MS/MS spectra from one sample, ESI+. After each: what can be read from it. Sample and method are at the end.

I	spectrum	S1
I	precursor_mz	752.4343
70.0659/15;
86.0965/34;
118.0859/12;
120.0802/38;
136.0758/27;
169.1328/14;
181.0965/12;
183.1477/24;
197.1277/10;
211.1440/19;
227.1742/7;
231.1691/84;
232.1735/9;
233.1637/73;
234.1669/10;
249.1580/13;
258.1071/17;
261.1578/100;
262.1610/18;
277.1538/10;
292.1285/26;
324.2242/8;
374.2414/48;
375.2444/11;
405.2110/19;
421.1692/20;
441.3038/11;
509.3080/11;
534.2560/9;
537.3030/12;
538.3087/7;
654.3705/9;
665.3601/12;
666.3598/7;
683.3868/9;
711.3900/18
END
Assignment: Fragments with one fitting formula: 120.0802 C8H10N+, 118.0859 C5H12NO2+, 86.0965 C5H12N+, 70.0659 C4H8N+. No formula scored well. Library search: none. tR 5.3 min.

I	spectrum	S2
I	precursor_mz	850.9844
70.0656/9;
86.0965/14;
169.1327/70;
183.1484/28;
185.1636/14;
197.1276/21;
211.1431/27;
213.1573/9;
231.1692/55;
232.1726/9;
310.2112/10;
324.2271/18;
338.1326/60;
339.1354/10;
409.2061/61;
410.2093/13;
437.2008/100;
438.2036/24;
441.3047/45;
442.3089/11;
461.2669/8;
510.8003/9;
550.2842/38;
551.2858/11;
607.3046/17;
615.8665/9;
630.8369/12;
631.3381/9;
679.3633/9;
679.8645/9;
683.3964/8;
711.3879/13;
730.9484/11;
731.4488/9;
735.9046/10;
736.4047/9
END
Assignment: Fragments with one fitting formula: 86.0965 C5H12N+, 70.0656 C4H8N+. No formula scored well. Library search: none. tR 5.2 min.

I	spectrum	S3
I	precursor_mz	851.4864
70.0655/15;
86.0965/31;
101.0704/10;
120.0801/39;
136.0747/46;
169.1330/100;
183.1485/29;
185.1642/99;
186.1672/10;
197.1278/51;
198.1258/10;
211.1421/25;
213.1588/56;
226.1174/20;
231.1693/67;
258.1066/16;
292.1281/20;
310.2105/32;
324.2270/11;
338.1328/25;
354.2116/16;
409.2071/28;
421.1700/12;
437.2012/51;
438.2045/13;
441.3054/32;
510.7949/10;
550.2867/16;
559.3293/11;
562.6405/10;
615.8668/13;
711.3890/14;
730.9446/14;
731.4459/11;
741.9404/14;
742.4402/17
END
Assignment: Fragments with one fitting formula: 120.0801 C8H10N+, 101.0704 C4H9N2O+, 86.0965 C5H12N+, 70.0655 C4H8N+. No formula scored well. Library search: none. tR 5.2 min.

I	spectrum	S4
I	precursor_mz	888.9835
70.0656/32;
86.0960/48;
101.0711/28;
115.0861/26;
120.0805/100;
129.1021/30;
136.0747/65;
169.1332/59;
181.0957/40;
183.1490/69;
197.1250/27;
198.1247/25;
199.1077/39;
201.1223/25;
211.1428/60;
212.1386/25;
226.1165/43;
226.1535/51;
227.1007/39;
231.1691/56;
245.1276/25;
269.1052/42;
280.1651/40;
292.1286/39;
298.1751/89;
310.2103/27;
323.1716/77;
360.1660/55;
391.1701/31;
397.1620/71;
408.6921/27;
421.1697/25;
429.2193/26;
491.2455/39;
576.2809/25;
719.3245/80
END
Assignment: Fragments with one fitting formula: 120.0805 C8H10N+, 115.0861 C5H11N2O+, 101.0711 C4H9N2O+, 86.0960 C5H12N+, 70.0656 C4H8N+. No formula scored well. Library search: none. tR 5.3 min.

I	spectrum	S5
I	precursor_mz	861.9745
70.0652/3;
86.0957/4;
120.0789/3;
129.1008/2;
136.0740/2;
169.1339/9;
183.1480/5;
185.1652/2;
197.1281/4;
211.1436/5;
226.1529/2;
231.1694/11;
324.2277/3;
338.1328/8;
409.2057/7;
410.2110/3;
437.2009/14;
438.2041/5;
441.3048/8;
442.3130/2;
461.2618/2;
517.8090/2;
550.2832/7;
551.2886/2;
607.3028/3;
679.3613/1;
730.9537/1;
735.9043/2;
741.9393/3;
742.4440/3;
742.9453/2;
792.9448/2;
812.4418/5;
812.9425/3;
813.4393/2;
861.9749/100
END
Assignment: Fragments with one fitting formula: 86.0957 C5H12N+, 70.0652 C4H8N+. No formula scored well. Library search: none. tR 5.2 min.

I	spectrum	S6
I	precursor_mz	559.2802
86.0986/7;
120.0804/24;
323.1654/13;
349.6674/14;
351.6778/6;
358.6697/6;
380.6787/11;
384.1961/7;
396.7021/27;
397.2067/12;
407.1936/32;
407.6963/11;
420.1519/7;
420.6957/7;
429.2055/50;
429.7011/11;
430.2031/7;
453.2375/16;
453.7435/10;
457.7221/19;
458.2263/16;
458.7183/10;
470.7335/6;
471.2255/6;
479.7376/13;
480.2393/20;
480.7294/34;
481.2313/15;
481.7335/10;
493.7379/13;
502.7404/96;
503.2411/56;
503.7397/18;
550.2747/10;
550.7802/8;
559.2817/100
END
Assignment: Mass differences fit C6H6 to 481.2313. Fragments with one fitting formula: 120.0804 C8H10N+. No formula scored well. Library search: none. tR 5.2 min.

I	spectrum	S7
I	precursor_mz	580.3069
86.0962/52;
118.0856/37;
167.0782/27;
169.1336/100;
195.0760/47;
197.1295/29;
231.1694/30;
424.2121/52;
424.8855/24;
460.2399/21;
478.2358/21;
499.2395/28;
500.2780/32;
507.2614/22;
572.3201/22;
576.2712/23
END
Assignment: Fragments with one fitting formula: 118.0856 C5H12NO2+, 86.0962 C5H12N+. No formula scored well. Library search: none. tR 5.2 min.

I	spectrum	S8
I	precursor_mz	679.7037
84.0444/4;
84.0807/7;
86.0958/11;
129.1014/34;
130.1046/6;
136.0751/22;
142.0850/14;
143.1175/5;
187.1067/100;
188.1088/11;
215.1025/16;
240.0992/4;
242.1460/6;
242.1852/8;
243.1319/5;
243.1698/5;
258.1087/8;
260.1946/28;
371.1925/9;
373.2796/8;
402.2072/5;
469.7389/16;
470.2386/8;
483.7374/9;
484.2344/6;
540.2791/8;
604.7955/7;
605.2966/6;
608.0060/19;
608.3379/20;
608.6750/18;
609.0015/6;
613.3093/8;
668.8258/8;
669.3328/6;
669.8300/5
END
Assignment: Fragments with one fitting formula: 86.0958 C5H12N+, 84.0807 C5H10N+. No formula scored well. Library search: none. tR 5.3 min.

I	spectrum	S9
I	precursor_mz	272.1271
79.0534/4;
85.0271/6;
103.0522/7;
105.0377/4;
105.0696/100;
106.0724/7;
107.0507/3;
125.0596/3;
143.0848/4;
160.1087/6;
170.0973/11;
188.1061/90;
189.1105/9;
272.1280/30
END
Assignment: Fragments with one fitting formula: 170.0973 C12H12N+, 105.0696 C8H9+. No formula scored well. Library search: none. tR 5.4 min.

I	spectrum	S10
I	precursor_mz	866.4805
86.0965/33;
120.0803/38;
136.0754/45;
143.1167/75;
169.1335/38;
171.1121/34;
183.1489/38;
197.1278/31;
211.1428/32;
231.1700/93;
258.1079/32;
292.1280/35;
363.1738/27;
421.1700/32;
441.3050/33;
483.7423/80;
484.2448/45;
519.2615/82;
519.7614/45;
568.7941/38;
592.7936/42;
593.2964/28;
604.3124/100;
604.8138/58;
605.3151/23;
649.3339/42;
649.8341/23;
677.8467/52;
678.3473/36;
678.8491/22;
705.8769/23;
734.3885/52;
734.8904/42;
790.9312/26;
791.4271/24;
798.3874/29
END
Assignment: Fragments with one fitting formula: 120.0803 C8H10N+, 86.0965 C5H12N+. No formula scored well. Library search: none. tR 5.3 min.

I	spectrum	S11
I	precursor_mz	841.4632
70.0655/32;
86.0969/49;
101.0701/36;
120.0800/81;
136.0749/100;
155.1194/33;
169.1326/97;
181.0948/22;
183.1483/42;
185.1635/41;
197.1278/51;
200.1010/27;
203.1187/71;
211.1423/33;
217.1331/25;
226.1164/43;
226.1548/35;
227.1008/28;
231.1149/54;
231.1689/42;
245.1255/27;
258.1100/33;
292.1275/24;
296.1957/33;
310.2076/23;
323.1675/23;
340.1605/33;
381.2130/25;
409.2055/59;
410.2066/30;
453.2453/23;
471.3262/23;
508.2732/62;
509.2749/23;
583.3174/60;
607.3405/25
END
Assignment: Fragments with one fitting formula: 86.0969 C5H12N+, 70.0655 C4H8N+. No formula scored well. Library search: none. tR 5.3 min.

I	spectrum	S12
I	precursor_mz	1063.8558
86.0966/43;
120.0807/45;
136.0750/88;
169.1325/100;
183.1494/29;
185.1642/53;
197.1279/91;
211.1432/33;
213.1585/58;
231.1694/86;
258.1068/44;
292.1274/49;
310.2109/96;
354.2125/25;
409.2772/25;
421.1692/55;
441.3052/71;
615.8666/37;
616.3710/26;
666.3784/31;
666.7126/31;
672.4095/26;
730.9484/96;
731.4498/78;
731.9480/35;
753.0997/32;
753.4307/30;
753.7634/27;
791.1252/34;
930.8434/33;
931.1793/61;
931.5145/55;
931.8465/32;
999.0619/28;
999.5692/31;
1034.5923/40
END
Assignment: Fragments with one fitting formula: 120.0807 C8H10N+, 86.0966 C5H12N+. No formula scored well. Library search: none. tR 5.2 min.

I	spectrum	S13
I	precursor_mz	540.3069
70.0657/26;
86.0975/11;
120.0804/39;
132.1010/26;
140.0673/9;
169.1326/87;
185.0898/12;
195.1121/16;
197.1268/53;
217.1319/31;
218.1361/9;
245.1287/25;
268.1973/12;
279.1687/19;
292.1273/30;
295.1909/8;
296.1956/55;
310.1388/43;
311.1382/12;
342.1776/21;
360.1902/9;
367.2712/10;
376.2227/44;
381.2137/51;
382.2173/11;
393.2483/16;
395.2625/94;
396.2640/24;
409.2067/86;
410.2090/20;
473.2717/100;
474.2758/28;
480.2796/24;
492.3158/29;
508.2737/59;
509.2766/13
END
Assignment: Fragments with one fitting formula: 120.0804 C8H10N+, 86.0975 C5H12N+, 70.0657 C4H8N+. No formula scored well. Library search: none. tR 5.2 min.

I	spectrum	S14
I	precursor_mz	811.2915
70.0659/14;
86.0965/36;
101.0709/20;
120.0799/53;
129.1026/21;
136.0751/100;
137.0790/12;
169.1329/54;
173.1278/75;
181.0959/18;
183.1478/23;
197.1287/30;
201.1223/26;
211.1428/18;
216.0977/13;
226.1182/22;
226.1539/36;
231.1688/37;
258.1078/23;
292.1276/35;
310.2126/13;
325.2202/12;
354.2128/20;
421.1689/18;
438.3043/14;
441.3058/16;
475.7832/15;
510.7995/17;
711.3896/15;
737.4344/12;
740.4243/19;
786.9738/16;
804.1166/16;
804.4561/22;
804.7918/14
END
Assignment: Fragments with one fitting formula: 101.0709 C4H9N2O+, 86.0965 C5H12N+, 70.0659 C4H8N+. No formula scored well. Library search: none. tR 5.1 min.

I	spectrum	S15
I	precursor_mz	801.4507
70.0663/27 <C4H8N+>;
86.0967/26 <C5H12N+>;
129.1003/28;
136.0742/20;
169.1318/100;
173.1272/31;
183.1494/47 <C10H19N2O+>;
197.1274/40;
201.1223/32;
211.1436/45 <C11H19N2O2+>;
217.1336/20 <C13H17N2O+>;
226.1168/24;
226.1538/25 <C9H18N6O+•>;
227.1018/32;
245.1273/18;
284.1673/23 <C7H22N7O5+>;
296.1950/23;
299.1328/17;
300.1902/26 <C9H26N5O6+>;
338.1320/75 <C10H20N5O8+>;
340.1605/31;
342.1797/23;
342.2353/55 <C12H32N5O6+>;
343.2409/19;
409.2065/63;
410.2104/21;
437.2009/95;
438.2057/21;
453.2398/22;
455.2635/17;
509.3178/22;
541.2933/16;
550.2781/20;
583.3204/36;
681.4120/19;
711.4106/17 <C37H55N6O8+>
END
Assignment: Tentative composition C39H61N8O10+. The call may need more than this one scan. Confidence 0.62. tR 5.1 min.

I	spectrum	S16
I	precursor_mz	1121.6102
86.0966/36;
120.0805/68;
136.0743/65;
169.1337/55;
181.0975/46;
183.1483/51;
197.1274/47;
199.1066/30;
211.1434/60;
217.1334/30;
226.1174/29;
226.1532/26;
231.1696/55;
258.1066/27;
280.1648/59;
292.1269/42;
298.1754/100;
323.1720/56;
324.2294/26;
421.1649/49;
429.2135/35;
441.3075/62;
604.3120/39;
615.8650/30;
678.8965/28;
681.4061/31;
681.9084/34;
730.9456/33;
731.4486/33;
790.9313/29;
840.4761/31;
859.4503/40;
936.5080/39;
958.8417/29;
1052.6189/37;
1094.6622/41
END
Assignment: Fragments with one fitting formula: 120.0805 C8H10N+, 86.0966 C5H12N+. No formula scored well. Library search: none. tR 5.3 min.

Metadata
Source given for the study: food metagenome
Acquired on: maXis
Run details: setting: solid material, frozen; extract: ethanol-water (19:1); method: C18 reverse phase UHPLC, ESI positive, Bruker maXis impact HD; material: Cheese_goat_semi_hard_or_soft
Title: GFOP - Food - Beverage - Data set 1
Repository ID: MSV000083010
